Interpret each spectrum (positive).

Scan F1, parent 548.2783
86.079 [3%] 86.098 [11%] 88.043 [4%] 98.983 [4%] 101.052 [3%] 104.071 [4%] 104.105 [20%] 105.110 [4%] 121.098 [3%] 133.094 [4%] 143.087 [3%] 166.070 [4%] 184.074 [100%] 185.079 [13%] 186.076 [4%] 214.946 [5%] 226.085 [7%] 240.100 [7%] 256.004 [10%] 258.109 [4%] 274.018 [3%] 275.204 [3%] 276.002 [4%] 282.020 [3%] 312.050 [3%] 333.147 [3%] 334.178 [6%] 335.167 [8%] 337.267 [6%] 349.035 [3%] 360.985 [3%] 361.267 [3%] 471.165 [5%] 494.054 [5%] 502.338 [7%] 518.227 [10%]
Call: Best ion formula, uncertain: C27H44NNaO7P+. Another ion of the same compound would help confirm this. Estimated probability 0.84. tR 381 s.
Assigned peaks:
86.098: C5H12N+
104.071: C4H10NO2+
276.002: C10H8NNaO5P+
518.227: C25H38NNaO7P+

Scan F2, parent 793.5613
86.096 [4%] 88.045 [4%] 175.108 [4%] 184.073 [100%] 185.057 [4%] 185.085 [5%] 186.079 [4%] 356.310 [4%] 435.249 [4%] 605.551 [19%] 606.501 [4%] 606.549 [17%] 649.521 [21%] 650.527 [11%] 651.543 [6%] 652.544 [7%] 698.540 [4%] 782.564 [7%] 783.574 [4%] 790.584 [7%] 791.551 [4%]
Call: Best ion formula, uncertain: C45H79NO8P+. What was isolated is the M+1 isotope of that ion. Estimated probability 0.52. tR 542 s.

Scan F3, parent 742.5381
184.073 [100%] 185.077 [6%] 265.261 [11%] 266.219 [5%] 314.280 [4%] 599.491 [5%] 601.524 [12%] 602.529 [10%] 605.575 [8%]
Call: Ion formula C41H77NO8P+; adduct and structure open. Likely class: Glycerophospholipids. This scan alone may not settle the call. Estimated probability 0.93. tR 551 s.
Assigned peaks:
602.529: C35H73NO4P+

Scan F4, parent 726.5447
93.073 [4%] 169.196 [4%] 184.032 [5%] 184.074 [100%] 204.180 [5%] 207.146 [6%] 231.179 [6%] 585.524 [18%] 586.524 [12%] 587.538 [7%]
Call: Best ion formula, uncertain: C41H77NO7P+. Estimated probability 0.81. tR 574 s.
Assigned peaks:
169.196: C12H25+
585.524: C39H69O3+
587.538: C39H71O3+

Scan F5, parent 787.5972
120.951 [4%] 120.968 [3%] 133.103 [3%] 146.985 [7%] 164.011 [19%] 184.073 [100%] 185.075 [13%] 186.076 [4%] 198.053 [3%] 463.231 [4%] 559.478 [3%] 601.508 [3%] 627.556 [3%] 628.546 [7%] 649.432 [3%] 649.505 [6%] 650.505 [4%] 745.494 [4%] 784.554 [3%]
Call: Best ion formula, uncertain: C43H84N2O8P+. This scan alone may not settle the call. Estimated probability 0.56. tR 657 s.
Assigned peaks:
146.985: C4H4O4P+
164.011: C4H7NO4P+

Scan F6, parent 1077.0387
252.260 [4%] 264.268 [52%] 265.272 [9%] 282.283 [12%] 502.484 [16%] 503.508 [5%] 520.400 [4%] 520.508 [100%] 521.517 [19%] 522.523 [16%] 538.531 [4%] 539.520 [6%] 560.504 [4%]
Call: Ion formula C68H135N2O6+; adduct and structure open. What was isolated is the M+1 isotope of that ion. tR 721 s.

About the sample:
Organism: Mus musculus
Acquired on: maXis
Preparation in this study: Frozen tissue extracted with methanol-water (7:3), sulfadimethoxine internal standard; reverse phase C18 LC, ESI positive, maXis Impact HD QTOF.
Health: healthy
Extract: methanol-water (7:3)
Background: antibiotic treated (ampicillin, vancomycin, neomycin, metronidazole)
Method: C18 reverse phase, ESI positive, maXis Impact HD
Material: gall bladder
Treatment: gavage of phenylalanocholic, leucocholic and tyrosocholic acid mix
Project: Antibiotic Mice All Tissue
Tags: Antibiotics, Bile Acids, Mice tissue
